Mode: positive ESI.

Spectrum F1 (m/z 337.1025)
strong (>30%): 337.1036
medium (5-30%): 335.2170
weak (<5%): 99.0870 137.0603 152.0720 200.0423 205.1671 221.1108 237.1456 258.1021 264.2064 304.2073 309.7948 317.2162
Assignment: Composition C18H18NaO5+; not identified further. Another ion of the same compound would help confirm this. RT = 5.3 min

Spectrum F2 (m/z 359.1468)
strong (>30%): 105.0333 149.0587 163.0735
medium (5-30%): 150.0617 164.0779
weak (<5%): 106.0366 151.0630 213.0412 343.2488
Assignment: [M+H]+ of C20H22O6; a weak lead is Triethylene glycol dibenzoate, O=C(OCCOCCOCCOC(=O)c1ccccc1)c1ccccc1 or something close to it. Likely class: Benzene and substituted derivatives. A better scan would help confirm this. Estimated probability 0.70. RT = 5.4 min.
Possible structures for C20H22O6 [M+H]+ (probability): 0.15 Triethylene glycol dibenzoate, O=C(OCCOCCOCCOC(=O)c1ccccc1)c1ccccc1; 0.85 other

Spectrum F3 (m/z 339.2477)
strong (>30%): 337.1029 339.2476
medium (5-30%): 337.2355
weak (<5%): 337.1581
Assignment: Tentative composition C18H36NaO4+. A better scan would help confirm this. Much of the strong signal is not assigned to this ion. RT = 5.4 min

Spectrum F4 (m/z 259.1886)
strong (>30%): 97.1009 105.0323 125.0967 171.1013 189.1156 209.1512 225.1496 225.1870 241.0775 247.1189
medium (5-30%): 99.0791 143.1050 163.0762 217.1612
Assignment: Tentative composition C14H27O4+. A better scan would help confirm this. RT = 5.4 min

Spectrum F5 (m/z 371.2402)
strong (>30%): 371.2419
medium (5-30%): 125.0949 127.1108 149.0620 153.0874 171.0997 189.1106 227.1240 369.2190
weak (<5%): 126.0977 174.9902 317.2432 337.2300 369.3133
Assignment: Tentative composition C20H35O6+. A better scan would help confirm this. RT = 5.5 min

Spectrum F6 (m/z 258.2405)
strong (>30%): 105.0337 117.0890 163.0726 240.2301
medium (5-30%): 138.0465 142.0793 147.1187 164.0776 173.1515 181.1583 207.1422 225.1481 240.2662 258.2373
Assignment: Composition C15H32NO2+; not identified further. A better scan would help confirm this. Much of the strong signal is not assigned to this ion. RT = 5.5 min

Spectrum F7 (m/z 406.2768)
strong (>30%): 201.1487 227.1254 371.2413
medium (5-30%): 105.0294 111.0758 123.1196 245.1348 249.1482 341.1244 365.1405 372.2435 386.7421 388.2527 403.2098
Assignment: Tentative composition C20H40NO7+. RT = 5.5 min

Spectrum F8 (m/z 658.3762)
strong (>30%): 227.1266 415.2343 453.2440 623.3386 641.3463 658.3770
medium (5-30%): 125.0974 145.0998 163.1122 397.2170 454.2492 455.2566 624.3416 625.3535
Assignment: C33H56NO12+; most likely C33H52O12 as [M+NH4]+. No structure assigned. A better scan would help confirm this. Estimated probability 0.83. RT = 5.5 min

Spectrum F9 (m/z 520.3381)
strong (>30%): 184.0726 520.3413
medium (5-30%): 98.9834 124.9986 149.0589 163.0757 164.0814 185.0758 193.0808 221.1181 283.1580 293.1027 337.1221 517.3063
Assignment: Fragments: 163.0757 C10H11O2+, 149.0589 C9H9O2+, 124.9986 C2H6O4P+. A weak lead: LPC 18:2, C26H50NO7P, [M+H]+. Estimated probability 0.58. RT = 5.5 min

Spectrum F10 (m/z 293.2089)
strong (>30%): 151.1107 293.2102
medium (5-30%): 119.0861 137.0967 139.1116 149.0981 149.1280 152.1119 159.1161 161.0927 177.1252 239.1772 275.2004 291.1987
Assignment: Fragments: 275.2004 C18H27O2+, 177.1252 C12H17O+, 151.1107 C10H15O+, 119.0861 C9H11+. Tentative composition C18H29O3+. Estimated probability 0.63. RT = 5.6 min

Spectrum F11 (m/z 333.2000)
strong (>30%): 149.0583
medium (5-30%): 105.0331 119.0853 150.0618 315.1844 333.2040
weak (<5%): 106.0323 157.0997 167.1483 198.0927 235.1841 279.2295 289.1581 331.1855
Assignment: Tentative composition C18H30NaO4+. Another ion of the same compound would help confirm this. Estimated probability 0.81. RT = 5.6 min

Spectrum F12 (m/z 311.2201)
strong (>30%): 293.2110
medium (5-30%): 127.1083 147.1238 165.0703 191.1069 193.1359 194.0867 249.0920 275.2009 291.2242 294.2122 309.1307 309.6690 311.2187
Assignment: Tentative composition C18H31O4+. A better scan would help confirm this. Estimated probability 0.78. RT = 5.7 min

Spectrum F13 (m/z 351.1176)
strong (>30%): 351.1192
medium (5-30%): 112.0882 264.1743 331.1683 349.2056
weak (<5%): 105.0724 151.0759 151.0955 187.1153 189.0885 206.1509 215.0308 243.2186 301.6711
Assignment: Tentative composition C19H20NaO5+. Another ion of the same compound would help confirm this. RT = 5.7 min

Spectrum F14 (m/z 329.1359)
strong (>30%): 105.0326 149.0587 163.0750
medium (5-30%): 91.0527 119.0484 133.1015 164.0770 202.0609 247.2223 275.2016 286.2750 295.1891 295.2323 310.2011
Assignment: Assigned ions: 163.0750 C10H11O2+, 149.0587 C9H9O2+. Tentative composition C19H21O5+. Estimated probability 0.61. RT = 5.7 min

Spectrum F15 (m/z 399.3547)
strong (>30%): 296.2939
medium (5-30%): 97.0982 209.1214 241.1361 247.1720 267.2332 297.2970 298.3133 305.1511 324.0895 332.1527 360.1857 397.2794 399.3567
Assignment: Tentative composition C23H47N2O3+. Estimated probability 0.55. RT = 5.7 min.
Possible structures for C23H46N2O3 [M+H]+ (probability): 0.49 pendecamaine, CCCCCCCCCCCCCCCC(=O)NCCC[N+](C)(C)CC(=O)[O-]; 0.51 other

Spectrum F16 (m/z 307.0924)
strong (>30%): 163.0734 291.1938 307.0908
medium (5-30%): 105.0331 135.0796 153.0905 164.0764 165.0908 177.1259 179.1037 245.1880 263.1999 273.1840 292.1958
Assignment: Fragments: 165.0908 C10H13O2+, 153.0905 C9H13O2+, 135.0796 C9H11O+, 105.0331 C7H5O+. Tentative composition C17H16NaO4+. Much of the strong signal is not assigned to this ion. RT = 5.8 min

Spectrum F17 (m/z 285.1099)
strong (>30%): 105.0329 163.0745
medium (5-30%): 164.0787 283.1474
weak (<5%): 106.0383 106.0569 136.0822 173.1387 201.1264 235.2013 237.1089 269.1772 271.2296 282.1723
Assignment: Assigned ions: 201.1264 C14H17O+, 163.0745 C10H11O2+, 105.0329 C7H5O+. Tentatively CC(COC(=O)c1ccccc1)OC(=O)c1ccccc1 (C17H16O4, [M+H]+). Likely class: Benzene and substituted derivatives. Estimated probability 0.64. RT = 5.8 min.
Possible structures for C17H16O4 [M+H]+ (probability): 0.64 CC(COC(=O)c1ccccc1)OC(=O)c1ccccc1; 0.14 3-benzoyloxypropyl benzoate, O=C(OCCCOC(=O)c1ccccc1)c1ccccc1; 0.22 other

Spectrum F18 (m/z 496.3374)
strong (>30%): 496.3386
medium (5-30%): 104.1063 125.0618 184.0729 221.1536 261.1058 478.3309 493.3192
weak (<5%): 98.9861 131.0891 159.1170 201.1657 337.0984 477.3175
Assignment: Peaks explained: 478.3309 C24H49NO6P+, 261.1058 C8H22O7P+, 104.1063 C5H14NO+. Tentative composition C24H51NO7P+. Estimated probability 0.87. RT = 5.8 min

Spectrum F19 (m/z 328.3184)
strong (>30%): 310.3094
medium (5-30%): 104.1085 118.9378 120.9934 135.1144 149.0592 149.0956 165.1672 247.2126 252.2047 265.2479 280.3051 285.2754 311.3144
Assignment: Assigned ions: 310.3094 C20H40NO+, 285.2754 C18H37O2+. Tentative composition C20H42NO2+. RT = 5.9 min

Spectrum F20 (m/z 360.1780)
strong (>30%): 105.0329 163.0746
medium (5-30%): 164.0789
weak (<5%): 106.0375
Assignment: Assigned ions: 163.0746 C10H11O2+, 105.0329 C7H5O+. [M+NH4]+ of C20H22O5; probably Di(propylene glycol) dibenzoate, CC(COCC(C)OC(=O)c1ccccc1)OC(=O)c1ccccc1 or a near isomer. Likely class: Benzene and substituted derivatives. Estimated probability 0.83. RT = 5.9 min.
Possible structures for C20H22O5 [M+NH4]+ (probability): 0.31 Di(propylene glycol) dibenzoate, CC(COCC(C)OC(=O)c1ccccc1)OC(=O)c1ccccc1; 0.14 2-(2-benzoyloxypropoxy)propyl benzoate, CC(COC(=O)c1ccccc1)OCC(C)OC(=O)c1ccccc1; 0.06 2-(1-benzoyloxypropan-2-yloxy)propyl benzoate, CC(COC(=O)c1ccccc1)OC(C)COC(=O)c1ccccc1; 0.04 3-(3-benzoyloxypropoxy)propyl benzoate, O=C(OCCCOCCCOC(=O)c1ccccc1)c1ccccc1; 0.45 other

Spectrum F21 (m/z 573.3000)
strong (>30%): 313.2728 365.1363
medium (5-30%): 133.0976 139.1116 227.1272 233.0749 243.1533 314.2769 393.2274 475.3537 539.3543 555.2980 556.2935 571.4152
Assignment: Tentative composition C25H50O12P+. A better scan would help confirm this. RT = 5.9 min

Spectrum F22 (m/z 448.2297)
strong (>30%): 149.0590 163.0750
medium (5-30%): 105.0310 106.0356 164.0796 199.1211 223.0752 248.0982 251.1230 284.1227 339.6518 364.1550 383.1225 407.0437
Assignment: Tentative composition C24H34NO7+. A better scan would help confirm this. Estimated probability 0.69. RT = 6.0 min.
Possible structures for C24H30O7 [M+NH4]+ (probability): 0.27 CC(COCCOCCOCC(C)OC(=O)c1ccccc1)OC(=O)c1ccccc1; 0.73 other

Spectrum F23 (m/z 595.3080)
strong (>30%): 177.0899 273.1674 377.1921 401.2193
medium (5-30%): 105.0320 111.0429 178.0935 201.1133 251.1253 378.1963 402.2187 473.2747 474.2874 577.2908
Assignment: Tentative composition C31H47O11+. Estimated probability 0.75. RT = 6.1 min

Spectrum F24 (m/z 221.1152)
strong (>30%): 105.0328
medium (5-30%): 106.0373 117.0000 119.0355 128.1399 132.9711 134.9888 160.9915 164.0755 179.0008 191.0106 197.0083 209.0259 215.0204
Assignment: C13H17O3+; most likely C13H16O3 as [M+H]+. No structure assigned. A better scan would help confirm this. Estimated probability 0.71. RT = 6.1 min

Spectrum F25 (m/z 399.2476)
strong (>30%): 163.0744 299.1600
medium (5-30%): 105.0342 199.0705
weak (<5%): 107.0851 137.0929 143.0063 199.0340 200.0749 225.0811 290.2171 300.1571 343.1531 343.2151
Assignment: Fragment formulas: 299.1600 C12H28O6P+, 163.0744 C10H11O2+. [M+H]+ of C18H39O7P, probably Tri(butoxyethyl)phosphate, CCCCOCCOP(=O)(OCCOCCCC)OCCOCCCC. Estimated probability 0.74. RT = 6.1 min.
Possible structures for C18H39O7P [M+H]+ (probability): 0.80 Tri(butoxyethyl)phosphate, CCCCOCCOP(=O)(OCCOCCCC)OCCOCCCC; 0.04 tris[1-(2-methylpropoxy)ethyl] phosphate, CC(C)COC(C)OP(=O)(OC(C)OCC(C)C)OC(C)OCC(C)C; 0.04 tris[2-(2-methylpropoxy)ethyl] phosphate, CC(C)COCCOP(=O)(OCCOCC(C)C)OCCOCC(C)C; 0.12 other

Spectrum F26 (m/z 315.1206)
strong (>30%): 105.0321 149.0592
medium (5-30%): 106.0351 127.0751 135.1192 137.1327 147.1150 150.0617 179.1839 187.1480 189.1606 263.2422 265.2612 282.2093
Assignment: [M+H]+ of C18H18O5, probably Diethylene glycol dibenzoate, O=C(OCCOCCOC(=O)c1ccccc1)c1ccccc1. Estimated probability 0.79. RT = 6.2 min.
Possible structures for C18H18O5 [M+H]+ (probability): 0.79 Diethylene glycol dibenzoate, O=C(OCCOCCOC(=O)c1ccccc1)c1ccccc1; 0.21 other

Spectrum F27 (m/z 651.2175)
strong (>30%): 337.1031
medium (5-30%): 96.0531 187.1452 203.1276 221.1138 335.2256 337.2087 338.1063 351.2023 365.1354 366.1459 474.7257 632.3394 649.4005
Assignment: Tentative composition C36H36NaO10+. Another ion of the same compound would help confirm this. Estimated probability 0.61. RT = 6.2 min

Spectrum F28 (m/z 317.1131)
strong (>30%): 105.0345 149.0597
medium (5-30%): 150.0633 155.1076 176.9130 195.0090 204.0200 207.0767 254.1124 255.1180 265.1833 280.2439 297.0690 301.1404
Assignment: C15H22ClO5+; most likely C15H21ClO5 as [M+H]+. No structure assigned. A better scan would help confirm this. Estimated probability 0.71. RT = 6.3 min.
Possible structures for C15H21ClO5 [M+H]+ (probability): 0.11 2-[2-[2-(2-chloroethoxy)ethoxy]ethoxy]ethyl benzoate, O=C(OCCOCCOCCOCCCl)c1ccccc1 (in silico); 0.89 other

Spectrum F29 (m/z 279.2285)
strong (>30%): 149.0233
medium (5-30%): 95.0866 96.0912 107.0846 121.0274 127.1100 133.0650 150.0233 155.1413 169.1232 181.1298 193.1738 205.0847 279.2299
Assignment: Tentative composition C18H31O2+. A better scan would help confirm this. Much of the strong signal is not assigned to this ion. RT = 6.3 min

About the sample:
Source: Homo sapiens
Acquired on: maXis
Run details: material: skin swab
Project: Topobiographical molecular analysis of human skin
